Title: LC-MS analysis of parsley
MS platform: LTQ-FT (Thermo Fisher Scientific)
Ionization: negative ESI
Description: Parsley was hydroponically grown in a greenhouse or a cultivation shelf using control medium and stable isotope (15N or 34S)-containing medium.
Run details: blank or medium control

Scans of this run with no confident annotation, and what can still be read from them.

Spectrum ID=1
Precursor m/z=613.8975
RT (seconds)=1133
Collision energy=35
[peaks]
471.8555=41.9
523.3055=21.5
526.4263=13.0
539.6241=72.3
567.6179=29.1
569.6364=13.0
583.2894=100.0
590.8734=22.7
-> Likely inorganic or metal-containing ion. The spectrum may be mixed.

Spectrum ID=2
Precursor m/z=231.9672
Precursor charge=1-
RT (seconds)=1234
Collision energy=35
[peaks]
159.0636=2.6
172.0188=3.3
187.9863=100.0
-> Likely inorganic or metal-containing ion.

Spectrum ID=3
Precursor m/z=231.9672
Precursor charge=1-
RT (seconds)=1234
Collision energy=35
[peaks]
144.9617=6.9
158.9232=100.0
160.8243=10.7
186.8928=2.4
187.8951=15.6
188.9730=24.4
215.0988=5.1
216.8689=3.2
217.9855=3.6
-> Likely inorganic or metal-containing ion.

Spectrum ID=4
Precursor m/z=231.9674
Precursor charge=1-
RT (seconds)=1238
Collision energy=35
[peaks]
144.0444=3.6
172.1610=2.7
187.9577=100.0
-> Likely inorganic or metal-containing ion. The spectrum may be mixed.

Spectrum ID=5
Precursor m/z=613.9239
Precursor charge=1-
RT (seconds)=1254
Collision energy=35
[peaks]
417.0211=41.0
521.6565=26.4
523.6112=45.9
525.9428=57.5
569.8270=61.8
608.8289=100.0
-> Likely inorganic or metal-containing ion. The spectrum may be mixed.

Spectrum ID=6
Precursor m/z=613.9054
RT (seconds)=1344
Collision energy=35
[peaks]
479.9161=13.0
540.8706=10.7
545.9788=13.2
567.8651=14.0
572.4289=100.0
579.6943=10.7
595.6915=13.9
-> Likely inorganic or metal-containing ion. The spectrum may be mixed.

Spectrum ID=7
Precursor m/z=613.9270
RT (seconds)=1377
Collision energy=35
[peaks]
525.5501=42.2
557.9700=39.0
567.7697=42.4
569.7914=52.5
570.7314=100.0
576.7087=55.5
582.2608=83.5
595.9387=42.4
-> Likely inorganic or metal-containing ion. The spectrum may be mixed.

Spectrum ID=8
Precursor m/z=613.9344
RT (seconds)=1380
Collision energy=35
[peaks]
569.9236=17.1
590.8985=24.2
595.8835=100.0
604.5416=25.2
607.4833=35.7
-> Likely inorganic or metal-containing ion. The spectrum may be mixed.

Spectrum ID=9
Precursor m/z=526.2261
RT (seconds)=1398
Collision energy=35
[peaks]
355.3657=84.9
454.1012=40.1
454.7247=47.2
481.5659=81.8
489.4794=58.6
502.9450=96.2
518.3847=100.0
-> Tentative composition C20H36N3O13-. Some main peaks are unassigned, so the spectrum may be mixed. The spectrum may be mixed.

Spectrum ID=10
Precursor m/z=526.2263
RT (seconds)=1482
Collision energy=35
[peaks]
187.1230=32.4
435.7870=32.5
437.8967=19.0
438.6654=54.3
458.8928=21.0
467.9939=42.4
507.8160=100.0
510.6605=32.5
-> Tentative composition C30H29FN5O3-. Some main peaks are unassigned, so the spectrum may be mixed.

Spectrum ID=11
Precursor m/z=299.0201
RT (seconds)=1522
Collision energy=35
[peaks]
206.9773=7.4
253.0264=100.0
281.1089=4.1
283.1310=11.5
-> Formula candidates: C12H7F3N2O2P- 0.11. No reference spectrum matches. The spectrum may be mixed.

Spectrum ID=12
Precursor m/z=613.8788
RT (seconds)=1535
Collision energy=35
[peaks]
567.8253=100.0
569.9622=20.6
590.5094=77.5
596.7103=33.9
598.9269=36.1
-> Likely inorganic or metal-containing ion. The spectrum may be mixed.

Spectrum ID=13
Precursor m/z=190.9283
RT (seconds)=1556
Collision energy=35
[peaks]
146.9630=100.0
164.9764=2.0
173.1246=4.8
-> Likely inorganic or metal-containing ion. The spectrum may be mixed.

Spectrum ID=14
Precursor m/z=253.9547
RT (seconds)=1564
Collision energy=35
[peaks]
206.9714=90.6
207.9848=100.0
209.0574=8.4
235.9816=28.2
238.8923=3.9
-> Likely inorganic or metal-containing ion.

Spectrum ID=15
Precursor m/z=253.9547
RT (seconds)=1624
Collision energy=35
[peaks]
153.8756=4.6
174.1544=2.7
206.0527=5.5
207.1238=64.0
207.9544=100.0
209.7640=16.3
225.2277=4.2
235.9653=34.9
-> Likely inorganic or metal-containing ion.

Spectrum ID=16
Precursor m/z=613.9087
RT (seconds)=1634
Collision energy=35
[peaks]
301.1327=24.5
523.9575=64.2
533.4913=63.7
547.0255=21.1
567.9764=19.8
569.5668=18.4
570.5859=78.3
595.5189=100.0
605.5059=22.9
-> Likely inorganic or metal-containing ion. The spectrum may be mixed.

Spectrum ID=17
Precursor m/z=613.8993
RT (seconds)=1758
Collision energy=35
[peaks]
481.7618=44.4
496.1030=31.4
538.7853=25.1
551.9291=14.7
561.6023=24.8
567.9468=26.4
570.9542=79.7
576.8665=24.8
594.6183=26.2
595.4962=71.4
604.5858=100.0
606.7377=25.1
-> Likely inorganic or metal-containing ion.

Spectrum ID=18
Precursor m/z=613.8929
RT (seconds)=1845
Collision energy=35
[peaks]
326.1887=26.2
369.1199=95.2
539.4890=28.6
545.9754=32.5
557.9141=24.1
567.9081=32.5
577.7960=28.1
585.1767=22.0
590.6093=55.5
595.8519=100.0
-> Likely inorganic or metal-containing ion. The spectrum may be mixed.

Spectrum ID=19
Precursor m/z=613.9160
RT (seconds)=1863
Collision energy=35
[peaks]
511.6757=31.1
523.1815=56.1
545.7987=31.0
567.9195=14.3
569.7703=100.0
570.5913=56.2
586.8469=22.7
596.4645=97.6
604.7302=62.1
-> Likely inorganic or metal-containing ion. The spectrum may be mixed.
